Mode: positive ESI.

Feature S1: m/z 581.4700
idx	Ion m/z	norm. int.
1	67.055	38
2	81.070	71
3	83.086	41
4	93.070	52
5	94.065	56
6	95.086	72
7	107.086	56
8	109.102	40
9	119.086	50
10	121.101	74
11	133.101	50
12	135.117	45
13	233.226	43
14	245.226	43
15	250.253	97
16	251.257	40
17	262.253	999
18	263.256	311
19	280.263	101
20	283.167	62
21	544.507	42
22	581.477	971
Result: By mass alone: 119.086 C9H11+, 107.086 C8H11+, 95.086 C7H11+, 94.065 C6H8N+, 93.070 C7H9+, 81.070 C6H9+. It comes off at 7.4 min.

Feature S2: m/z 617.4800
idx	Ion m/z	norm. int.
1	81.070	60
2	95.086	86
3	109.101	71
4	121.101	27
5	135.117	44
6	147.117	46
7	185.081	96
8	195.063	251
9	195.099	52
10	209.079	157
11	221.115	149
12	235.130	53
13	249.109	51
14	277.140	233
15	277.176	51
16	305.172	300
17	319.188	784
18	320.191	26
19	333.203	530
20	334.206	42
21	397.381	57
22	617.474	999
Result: By mass alone: 147.117 C11H15+, 135.117 C10H15+, 109.101 C8H13+, 95.086 C7H11+, 81.070 C6H9+. It comes off at 7.4 min.

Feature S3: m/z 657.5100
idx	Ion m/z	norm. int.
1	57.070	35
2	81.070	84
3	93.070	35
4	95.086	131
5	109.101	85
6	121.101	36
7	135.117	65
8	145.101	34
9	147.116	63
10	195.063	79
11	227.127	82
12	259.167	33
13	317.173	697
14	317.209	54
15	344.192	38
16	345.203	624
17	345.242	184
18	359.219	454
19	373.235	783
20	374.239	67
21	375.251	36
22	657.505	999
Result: By mass alone: 147.116 C11H15+, 135.117 C10H15+, 109.101 C8H13+, 95.086 C7H11+, 81.070 C6H9+. It comes off at 7.4 min.

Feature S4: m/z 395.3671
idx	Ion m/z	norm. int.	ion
1	57.070	271	C4H9+
2	69.070	231	C5H9+
3	71.086	289	C5H11+
4	81.070	625	C6H9+
5	83.086	201	C6H11+
6	85.101	217	C6H13+
7	93.070	138	C7H9+
8	95.086	381	C7H11+
9	97.101	192	C7H13+
10	105.070	211	C8H9+
11	107.086	203	C8H11+
12	109.101	235	C8H13+
13	111.117	168	C8H15+
14	123.117	145	C9H15+
15	131.086	161	C10H11+
16	133.101	378
17	145.101	624	C11H13+
18	147.117	363	C11H15+
19	159.117	605	C12H15+
20	161.132	139	C12H17+
21	173.133	193	C13H17+
22	395.368	999	C29H47+ (precursor)
Result: Likely formula C29H50O2 ([M+H-2H2O]+, ion C29H47+). It comes off at 7.5 min.

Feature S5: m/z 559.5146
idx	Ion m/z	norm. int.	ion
1	55.055	110	C4H7+
2	57.070	103	C4H9+
3	69.070	163	C5H9+
4	81.070	302	C6H9+
5	83.086	210	C6H11+
6	85.101	101	C6H13+
7	95.086	401	C7H11+
8	97.101	711	C7H13+
9	107.086	227	C8H11+
10	109.101	284	C8H13+
11	111.117	107	C8H15+
12	121.101	132
13	123.117	171	C9H15+
14	125.096	999
15	135.117	204	C10H15+
16	143.107	870	C8H15O2+
17	149.133	209	C11H17+
18	161.117	113
19	163.148	168	C12H19+
20	177.164	116	C13H21+
21	275.198	123	C16H28NaO2+
22	399.400	158
Result: Tentative composition C34H68N2NaO2+. This ion alone may not settle the call. It comes off at 7.5 min.

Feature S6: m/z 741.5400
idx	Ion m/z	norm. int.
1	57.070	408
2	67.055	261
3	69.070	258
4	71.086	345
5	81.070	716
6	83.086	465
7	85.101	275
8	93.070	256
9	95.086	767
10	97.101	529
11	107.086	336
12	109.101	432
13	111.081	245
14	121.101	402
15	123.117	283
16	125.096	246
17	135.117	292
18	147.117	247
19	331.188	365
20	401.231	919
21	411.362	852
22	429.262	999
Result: Candidate ion formulas, none certain: C42H78O8P+, score 0.24; C44H73N2O7+, score 0.09. By mass alone: 147.117 C11H15+, 135.117 C10H15+, 123.117 C9H15+, 109.101 C8H13+, 107.086 C8H11+, 97.101 C7H13+, 95.086 C7H11+, 93.070 C7H9+, 85.101 C6H13+, 83.086 C6H11+, 81.070 C6H9+, 71.086 C5H11+, 69.070 C5H9+, 67.055 C5H7+, 57.070 C4H9+. It comes off at 7.5 min.

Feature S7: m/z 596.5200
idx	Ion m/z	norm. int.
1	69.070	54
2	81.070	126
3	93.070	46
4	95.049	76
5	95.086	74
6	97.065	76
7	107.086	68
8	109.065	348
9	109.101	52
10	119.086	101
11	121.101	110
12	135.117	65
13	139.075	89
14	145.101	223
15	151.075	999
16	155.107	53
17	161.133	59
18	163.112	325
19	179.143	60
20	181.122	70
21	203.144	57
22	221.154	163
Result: By mass alone: 161.133 C12H17+, 145.101 C11H13+, 135.117 C10H15+, 119.086 C9H11+, 109.101 C8H13+, 107.086 C8H11+, 97.065 C6H9O+, 95.086 C7H11+, 81.070 C6H9+, 69.070 C5H9+. It comes off at 7.5 min.

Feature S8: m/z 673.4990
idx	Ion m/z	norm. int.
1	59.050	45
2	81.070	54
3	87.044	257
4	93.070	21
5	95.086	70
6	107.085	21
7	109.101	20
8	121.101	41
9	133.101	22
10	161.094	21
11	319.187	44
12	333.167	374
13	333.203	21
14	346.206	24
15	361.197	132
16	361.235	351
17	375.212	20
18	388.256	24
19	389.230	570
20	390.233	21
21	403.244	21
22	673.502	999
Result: Candidate ion formulas, none certain: C36H69N2O9+, score 0.12. By mass alone: 95.086 C7H11+, 87.044 C4H7O2+, 81.070 C6H9+, 59.050 C3H7O+. It comes off at 7.5 min.

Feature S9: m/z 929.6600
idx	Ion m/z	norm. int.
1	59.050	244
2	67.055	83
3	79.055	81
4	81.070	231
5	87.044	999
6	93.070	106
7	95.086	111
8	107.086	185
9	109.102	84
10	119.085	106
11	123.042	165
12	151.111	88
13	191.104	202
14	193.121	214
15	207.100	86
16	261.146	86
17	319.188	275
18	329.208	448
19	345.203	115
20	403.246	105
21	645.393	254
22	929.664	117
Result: By mass alone: 119.085 C9H11+, 109.102 C8H13+, 107.086 C8H11+, 95.086 C7H11+, 93.070 C7H9+, 87.044 C4H7O2+, 81.070 C6H9+, 79.055 C6H7+, 67.055 C5H7+, 59.050 C3H7O+. It comes off at 7.5 min.

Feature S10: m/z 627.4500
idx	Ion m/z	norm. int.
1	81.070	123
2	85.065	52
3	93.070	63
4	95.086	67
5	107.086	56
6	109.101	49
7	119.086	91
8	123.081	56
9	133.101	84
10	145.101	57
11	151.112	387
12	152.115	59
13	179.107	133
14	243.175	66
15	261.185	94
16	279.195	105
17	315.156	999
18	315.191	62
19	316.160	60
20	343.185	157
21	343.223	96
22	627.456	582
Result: By mass alone: 145.101 C11H13+, 119.086 C9H11+, 107.086 C8H11+, 95.086 C7H11+, 93.070 C7H9+, 85.065 C5H9O+, 81.070 C6H9+. It comes off at 7.5 min.

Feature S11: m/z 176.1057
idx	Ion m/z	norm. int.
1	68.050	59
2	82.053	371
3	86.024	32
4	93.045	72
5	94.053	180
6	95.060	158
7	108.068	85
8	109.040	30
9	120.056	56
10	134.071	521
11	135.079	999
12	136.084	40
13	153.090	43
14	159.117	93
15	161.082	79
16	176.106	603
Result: By mass alone: 134.071 C7H8N3+, 68.050 C4H6N+. It comes off at 7.5 min.

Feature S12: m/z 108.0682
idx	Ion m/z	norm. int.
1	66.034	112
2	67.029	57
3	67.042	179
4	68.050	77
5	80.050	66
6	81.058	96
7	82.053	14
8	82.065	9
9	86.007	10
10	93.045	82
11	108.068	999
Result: Precursor loses HCN to 81.058. By mass alone: 93.045 C5H5N2+, 80.050 C5H6N+, 68.050 C4H6N+, 67.029 C3H3N2+, 66.034 C4H4N+. It comes off at 7.5 min.

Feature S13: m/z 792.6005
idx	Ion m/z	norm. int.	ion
1	57.070	105	C4H9+
2	69.070	77	C5H9+
3	71.086	96	C5H11+
4	81.070	117	C6H9+
5	83.086	98	C6H11+
6	85.101	100	C6H13+
7	89.060	149
8	93.070	148	C7H9+
9	95.086	166	C7H11+
10	99.044	84	C5H7O2+
11	107.086	106	C8H11+
12	109.101	79	C8H13+
13	119.085	90	C9H11+
14	125.096	81
15	133.101	85
16	135.117	87	C10H15+
17	145.101	86	C11H13+
18	151.112	122	C10H15O+
19	167.107	89	C10H15O2+
20	183.101	79	C10H15O3+
21	309.278	999
22	792.603	235	C44H83NNaO9+ (precursor)
Result: A weak lead: HexCer 38:2;O3, C44H83NO9, [M+Na]+. This ion alone may not settle the call. It comes off at 7.5 min.

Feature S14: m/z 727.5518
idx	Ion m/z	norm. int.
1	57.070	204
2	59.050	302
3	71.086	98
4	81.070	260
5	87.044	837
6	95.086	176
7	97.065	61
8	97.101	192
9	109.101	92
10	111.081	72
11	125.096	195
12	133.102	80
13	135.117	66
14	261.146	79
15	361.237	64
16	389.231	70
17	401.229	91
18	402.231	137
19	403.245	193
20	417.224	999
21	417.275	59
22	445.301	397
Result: By mass alone: 135.117 C10H15+, 111.081 C7H11O+, 109.101 C8H13+, 97.101 C7H13+, 97.065 C6H9O+, 95.086 C7H11+, 87.044 C4H7O2+, 81.070 C6H9+, 71.086 C5H11+, 59.050 C3H7O+, 57.070 C4H9+. It comes off at 7.5 min.

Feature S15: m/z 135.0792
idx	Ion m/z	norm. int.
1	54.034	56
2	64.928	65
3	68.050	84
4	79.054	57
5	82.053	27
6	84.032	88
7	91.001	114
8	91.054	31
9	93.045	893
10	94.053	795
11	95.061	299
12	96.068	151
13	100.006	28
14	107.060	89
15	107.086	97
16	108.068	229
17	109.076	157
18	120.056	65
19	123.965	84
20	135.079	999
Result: Precursor loses HCN to 108.068. By mass alone: 107.086 C8H11+, 107.060 C6H7N2+, 95.061 C5H7N2+, 93.045 C5H5N2+, 79.054 C6H7+, 68.050 C4H6N+. It comes off at 7.5 min.

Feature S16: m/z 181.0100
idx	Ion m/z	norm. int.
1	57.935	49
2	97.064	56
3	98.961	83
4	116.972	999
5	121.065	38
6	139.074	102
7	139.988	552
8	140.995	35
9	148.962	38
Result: Likely inorganic or metal-containing ion. A better scan would help confirm this. It comes off at 7.5 min.

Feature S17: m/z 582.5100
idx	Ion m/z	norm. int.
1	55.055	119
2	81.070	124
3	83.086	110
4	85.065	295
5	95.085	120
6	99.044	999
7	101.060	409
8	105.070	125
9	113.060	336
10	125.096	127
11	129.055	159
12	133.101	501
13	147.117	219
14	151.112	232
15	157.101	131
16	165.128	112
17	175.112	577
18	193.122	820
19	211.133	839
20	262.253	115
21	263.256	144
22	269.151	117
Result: Candidate ion formulas, none certain: C35H68NO5+, score 0.81. If right, neutral C35H64O5, [M+NH4]+. Assuming C35H68NO5+: main product ions: 262.253 C18H32N+, 211.133 C12H19O3+, 193.122 C12H17O2+, 175.112 C12H15O+, 165.128 C11H17O+, 157.101 C12H13+, 151.112 C10H15O+, 147.117 C11H15+, 129.055 C6H9O3+, 113.060 C6H9O2+, 105.070 C8H9+, 101.060 C5H9O2+, 99.044 C5H7O2+, 95.085 C7H11+, 85.065 C5H9O+, 83.086 C6H11+, 81.070 C6H9+, 55.055 C4H7+. It comes off at 7.6 min.

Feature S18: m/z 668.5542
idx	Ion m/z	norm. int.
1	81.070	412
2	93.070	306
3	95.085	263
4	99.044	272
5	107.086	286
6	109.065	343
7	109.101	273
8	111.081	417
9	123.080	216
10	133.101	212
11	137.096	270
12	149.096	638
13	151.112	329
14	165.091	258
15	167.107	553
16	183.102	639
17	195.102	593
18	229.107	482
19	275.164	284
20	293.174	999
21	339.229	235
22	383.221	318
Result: By mass alone: 111.081 C7H11O+, 109.101 C8H13+, 107.086 C8H11+, 95.085 C7H11+, 93.070 C7H9+, 81.070 C6H9+. It comes off at 7.6 min.

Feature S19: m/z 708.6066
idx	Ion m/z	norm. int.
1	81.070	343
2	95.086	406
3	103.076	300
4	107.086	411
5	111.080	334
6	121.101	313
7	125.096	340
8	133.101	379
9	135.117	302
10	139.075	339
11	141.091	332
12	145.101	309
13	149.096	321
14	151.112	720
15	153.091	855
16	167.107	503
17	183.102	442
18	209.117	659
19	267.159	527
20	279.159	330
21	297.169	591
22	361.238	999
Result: By mass alone: 151.112 C10H15O+, 145.101 C11H13+, 141.091 C8H13O2+, 135.117 C10H15+, 107.086 C8H11+, 103.076 C5H11O2+, 95.086 C7H11+, 81.070 C6H9+. It comes off at 7.6 min.

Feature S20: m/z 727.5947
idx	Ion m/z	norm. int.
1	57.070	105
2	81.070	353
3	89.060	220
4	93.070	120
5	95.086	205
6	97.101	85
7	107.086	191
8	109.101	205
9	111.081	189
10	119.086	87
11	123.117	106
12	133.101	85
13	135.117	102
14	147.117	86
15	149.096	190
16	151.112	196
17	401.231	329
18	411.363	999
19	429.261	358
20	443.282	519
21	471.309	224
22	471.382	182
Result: By mass alone: 147.117 C11H15+, 135.117 C10H15+, 123.117 C9H15+, 119.086 C9H11+, 109.101 C8H13+, 107.086 C8H11+, 97.101 C7H13+, 95.086 C7H11+, 93.070 C7H9+, 89.060 C4H9O2+, 81.070 C6H9+, 57.070 C4H9+. It comes off at 7.6 min.

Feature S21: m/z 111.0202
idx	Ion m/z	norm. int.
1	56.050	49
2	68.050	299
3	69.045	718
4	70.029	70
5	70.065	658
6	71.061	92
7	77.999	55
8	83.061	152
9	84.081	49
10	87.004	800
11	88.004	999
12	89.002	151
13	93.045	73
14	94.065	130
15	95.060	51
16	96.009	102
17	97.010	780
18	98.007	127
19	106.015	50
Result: No confident match or formula. It comes off at 7.6 min.

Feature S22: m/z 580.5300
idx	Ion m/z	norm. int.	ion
1	67.055	52	C5H7+
2	69.070	51	C5H9+
3	79.055	45	C6H7+
4	81.070	69	C6H9+
5	83.086	37
6	87.044	40
7	93.070	60	C7H9+
8	94.065	74	C6H8N+
9	95.086	63	C7H11+
10	107.086	45	C8H11+
11	109.102	37
12	119.086	47	C9H11+
13	121.101	68
14	133.101	41
15	135.117	40
16	245.226	37
17	250.253	105	C17H32N+
18	262.253	999	C18H32N+
19	263.257	50
20	280.263	102	C18H34NO+
21	300.290	47	C18H38NO2+
22	544.510	59	C36H66NO2+
Result: Likely formula C36H69NO4 ([M+H]+, ion C36H70NO4+). Class: Fatty Acyls. It comes off at 7.6 min.

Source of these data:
Sample origin: Homo sapiens
Mass spectrometer: Q Exactive
Preparation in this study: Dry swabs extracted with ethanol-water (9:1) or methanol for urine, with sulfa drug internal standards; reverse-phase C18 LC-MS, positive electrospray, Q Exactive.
Sample: material: oral cavity; method: C18 positive ESI, Q Exactive; extract: ethanol-water (9:1); clinical group: healthy
Data set: Amerindians UrbanizationGradient
Keywords: feces, urine, skin, urban
